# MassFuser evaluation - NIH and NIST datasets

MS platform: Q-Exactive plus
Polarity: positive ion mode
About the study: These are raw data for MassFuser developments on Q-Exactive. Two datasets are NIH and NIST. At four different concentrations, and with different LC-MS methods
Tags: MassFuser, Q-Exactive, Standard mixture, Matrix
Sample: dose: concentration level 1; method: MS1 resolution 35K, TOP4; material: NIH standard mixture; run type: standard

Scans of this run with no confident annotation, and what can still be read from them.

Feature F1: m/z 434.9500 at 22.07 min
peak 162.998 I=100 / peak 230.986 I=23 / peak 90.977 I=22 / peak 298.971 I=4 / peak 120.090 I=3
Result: Reads as inorganic or metal-containing ion. Confidence 0.80.

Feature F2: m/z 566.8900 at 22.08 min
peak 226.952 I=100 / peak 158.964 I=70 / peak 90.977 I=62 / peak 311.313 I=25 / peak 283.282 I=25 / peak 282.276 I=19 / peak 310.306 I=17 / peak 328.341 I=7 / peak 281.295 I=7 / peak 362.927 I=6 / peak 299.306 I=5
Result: Likely salt cluster ion: C8O8F12Na5+. Confidence 0.82.

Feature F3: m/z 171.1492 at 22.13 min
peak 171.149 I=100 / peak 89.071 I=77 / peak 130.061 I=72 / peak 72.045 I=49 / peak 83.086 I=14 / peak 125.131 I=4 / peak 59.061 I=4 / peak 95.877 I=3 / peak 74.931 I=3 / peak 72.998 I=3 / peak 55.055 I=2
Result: Likely formula C9H18N2O ([M+H]+, ion C9H19N2O+). Confidence 0.90.
Structure candidates for C9H18N2O [M+H]+, most likely first: 3-amino-N-cyclohexylpropanamide, NCCC(=O)NC1CCCCC1: 0.21 | 3-amino-N-(1-methylcyclopentyl)propanamide, CC1(NC(=O)CCN)CCCC1: 0.05 | 2-amino-N-cyclohexylpropanamide, CC(N)C(=O)NC1CCCCC1: 0.03 | 3-Cyclohexyl-1,1-dimethylurea, CN(C)C(=O)NC1CCCCC1: 0.03 | not listed: 0.68
Peak assignments: 59.061 = C2H7N2+ (C7H12O lost) | 72.045 = C3H6NO+ (C6H13N lost) | 83.086 = C6H11+ (C3H8N2O lost) | 89.071 = C3H9N2O+ (C6H10 lost) | 171.149 = C9H19N2O+ precursor

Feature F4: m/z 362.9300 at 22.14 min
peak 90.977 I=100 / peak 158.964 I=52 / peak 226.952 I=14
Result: Likely salt cluster ion: C2H9O10SNa6+. Confidence 0.97.

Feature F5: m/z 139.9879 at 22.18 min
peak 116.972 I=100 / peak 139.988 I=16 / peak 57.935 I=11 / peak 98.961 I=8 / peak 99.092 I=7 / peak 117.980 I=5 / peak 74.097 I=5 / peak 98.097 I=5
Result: Likely nickel adduct ion: NiC4H6N2+. Confidence 0.60.

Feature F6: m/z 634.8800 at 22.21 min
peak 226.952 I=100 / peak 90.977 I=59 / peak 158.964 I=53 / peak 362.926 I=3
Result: Reads as inorganic or metal-containing ion. Confidence 0.80.

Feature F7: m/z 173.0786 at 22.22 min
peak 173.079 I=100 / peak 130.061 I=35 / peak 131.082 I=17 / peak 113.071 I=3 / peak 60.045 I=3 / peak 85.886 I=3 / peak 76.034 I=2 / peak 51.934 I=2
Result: Fragments with one fitting formula: 131.082 C5H11N2O2+, 113.071 C5H9N2O+.

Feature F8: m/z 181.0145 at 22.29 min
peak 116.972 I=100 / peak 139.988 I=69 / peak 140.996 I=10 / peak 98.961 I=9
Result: Reads as inorganic or metal-containing ion. Confidence 0.80.
